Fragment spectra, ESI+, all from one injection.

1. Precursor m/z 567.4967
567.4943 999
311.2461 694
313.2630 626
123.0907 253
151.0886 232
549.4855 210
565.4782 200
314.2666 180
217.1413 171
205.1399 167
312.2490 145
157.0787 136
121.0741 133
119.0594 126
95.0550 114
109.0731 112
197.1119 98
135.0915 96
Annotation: Losses from the precursor: H2O to 549.4855. Low-mass fragments fit 135.0915 C8H11N2+. Formula: undetermined. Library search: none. Observed at 437 s.

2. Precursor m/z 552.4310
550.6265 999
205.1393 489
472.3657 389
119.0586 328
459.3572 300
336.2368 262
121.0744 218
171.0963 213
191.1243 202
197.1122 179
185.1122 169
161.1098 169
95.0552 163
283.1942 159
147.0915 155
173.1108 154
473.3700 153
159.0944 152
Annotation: Low-mass fragments fit 147.0915 C9H11N2+. Formula: undetermined. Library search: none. Observed at 493 s.

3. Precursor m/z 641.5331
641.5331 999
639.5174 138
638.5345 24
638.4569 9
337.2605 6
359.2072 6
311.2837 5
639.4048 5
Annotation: Reads as inorganic or metal-containing ion. A better scan would help confirm this. Observed at 466 s.

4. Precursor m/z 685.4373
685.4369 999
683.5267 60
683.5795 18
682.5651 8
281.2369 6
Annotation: The ion is C42H63NaO4P+. This ion alone may not settle the call. Observed at 476 s.

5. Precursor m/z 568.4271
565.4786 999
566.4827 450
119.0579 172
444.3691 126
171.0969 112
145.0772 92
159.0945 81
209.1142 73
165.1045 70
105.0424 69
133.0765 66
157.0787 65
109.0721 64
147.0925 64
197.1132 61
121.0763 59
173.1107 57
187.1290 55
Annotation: Low-mass fragments fit 133.0765 C8H9N2+, 121.0763 C7H9N2+. Formula: undetermined. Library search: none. Observed at 474 s.

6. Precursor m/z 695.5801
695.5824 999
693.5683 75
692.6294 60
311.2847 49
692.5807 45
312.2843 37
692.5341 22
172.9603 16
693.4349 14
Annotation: Reads as inorganic or metal-containing ion. Observed at 513 s.

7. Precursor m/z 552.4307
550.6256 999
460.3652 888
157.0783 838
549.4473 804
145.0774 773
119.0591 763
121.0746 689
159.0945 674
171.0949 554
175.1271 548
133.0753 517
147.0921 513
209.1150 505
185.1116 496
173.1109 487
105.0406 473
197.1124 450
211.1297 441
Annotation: Low-mass fragments fit 147.0921 C9H11N2+. Formula: undetermined. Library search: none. Observed at 446 s.

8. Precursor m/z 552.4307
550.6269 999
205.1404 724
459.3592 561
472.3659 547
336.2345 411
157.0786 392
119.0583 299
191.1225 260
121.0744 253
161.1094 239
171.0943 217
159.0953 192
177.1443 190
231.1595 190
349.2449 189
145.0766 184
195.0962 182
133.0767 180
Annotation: Low-mass fragments fit 145.0766 C9H9N2+. Formula: undetermined. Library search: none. Observed at 496 s.

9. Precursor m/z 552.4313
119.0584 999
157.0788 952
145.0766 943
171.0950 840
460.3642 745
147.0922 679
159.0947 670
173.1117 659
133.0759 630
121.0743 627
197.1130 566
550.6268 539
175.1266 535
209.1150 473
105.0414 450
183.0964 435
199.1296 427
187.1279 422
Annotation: Low-mass fragments fit 147.0922 C9H11N2+, 145.0766 C9H9N2+, 133.0759 C8H9N2+. Formula: undetermined. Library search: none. Observed at 453 s.

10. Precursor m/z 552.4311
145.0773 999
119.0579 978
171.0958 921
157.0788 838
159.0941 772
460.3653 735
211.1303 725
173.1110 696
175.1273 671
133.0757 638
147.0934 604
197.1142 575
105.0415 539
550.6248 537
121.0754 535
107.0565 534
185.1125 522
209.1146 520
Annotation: Low-mass fragments fit 133.0757 C8H9N2+. Formula: undetermined. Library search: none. Observed at 449 s.

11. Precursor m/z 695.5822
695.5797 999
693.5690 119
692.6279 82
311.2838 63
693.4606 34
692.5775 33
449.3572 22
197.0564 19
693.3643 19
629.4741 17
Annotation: Reads as inorganic or metal-containing ion. Observed at 512 s.

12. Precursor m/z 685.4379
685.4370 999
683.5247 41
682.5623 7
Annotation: The ion is C42H63NaO4P+. This ion alone may not settle the call. Observed at 477 s.

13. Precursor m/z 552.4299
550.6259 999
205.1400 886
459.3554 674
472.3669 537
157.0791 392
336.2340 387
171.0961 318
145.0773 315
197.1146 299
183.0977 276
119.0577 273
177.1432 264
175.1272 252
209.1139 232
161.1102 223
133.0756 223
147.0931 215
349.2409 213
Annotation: Low-mass fragments fit 133.0756 C8H9N2+. Formula: undetermined. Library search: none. Observed at 497 s.

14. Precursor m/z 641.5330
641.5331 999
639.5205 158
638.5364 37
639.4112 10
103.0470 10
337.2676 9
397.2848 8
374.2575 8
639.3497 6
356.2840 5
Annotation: Reads as inorganic or metal-containing ion. Observed at 463 s.

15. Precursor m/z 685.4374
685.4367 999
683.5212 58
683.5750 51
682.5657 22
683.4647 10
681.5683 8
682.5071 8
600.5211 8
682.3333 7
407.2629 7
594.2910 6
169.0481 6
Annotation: The ion is C42H63NaO4P+. This ion alone may not settle the call. Observed at 473 s.

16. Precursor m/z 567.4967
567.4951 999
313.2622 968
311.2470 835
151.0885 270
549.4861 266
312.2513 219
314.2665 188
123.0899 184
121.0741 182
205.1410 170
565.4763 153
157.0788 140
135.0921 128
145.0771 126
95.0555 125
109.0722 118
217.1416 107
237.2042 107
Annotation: Losses from the precursor: H2O to 549.4861. Low-mass fragments fit 135.0921 C8H11N2+. Formula: undetermined. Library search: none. Observed at 438 s.

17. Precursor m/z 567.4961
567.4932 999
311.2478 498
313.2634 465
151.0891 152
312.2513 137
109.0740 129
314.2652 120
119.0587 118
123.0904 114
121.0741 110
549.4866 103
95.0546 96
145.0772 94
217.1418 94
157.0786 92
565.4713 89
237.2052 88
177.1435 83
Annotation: Formula: undetermined. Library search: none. Observed at 442 s.

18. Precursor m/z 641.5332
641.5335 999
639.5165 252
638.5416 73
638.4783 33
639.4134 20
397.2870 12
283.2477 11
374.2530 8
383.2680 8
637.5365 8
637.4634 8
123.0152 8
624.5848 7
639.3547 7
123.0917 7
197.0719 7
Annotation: Reads as inorganic or metal-containing ion. Observed at 462 s.

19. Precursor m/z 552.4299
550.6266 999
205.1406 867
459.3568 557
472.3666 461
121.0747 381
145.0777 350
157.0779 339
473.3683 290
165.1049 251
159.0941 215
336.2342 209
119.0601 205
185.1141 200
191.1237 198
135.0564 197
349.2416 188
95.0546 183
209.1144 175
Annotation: Low-mass fragments fit 119.0601 C7H7N2+. Formula: undetermined. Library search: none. Observed at 499 s.

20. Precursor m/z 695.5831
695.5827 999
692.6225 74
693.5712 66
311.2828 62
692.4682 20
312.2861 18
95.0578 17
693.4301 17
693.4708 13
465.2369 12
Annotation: Reads as inorganic or metal-containing ion. Observed at 515 s.

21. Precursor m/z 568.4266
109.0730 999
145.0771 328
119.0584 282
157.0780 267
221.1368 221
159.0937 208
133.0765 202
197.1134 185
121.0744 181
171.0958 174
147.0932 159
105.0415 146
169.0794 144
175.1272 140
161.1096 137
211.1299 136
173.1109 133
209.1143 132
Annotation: Low-mass fragments fit 133.0765 C8H9N2+. Formula: undetermined. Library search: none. Observed at 425 s.

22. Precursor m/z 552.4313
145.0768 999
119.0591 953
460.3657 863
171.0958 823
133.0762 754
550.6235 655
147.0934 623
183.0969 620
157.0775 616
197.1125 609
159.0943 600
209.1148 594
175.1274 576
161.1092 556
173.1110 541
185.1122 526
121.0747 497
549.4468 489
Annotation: Low-mass fragments fit 133.0762 C8H9N2+. Formula: undetermined. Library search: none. Observed at 448 s.

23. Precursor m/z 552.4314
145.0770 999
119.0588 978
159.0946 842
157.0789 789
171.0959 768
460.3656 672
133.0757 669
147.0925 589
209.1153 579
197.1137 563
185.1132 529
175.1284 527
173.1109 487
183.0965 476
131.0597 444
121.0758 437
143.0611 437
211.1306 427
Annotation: Low-mass fragments fit 133.0757 C8H9N2+, 121.0758 C7H9N2+. Formula: undetermined. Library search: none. Observed at 451 s.

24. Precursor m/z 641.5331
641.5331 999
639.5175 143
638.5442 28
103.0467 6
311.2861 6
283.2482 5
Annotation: Reads as inorganic or metal-containing ion. Observed at 465 s.

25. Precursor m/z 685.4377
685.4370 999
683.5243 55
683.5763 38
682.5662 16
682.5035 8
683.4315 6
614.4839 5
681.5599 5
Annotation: The ion is C42H63NaO4P+. This ion alone may not settle the call. Observed at 474 s.

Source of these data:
Sample origin: Moorena bouillonii
Mass spectrometer: impact HD
Shrimp association: shrimp
Setting: Papua New Guinea
Extract: dichloromethane-methanol (2:1)
Latitude and longitude as deposited: 10.55 S, 151.04 E
Material: cyanobacterial biomass
Study: Moorena bouillonii extracts
Keywords: Cyanobacterium, Moorena bouillonii
MassIVE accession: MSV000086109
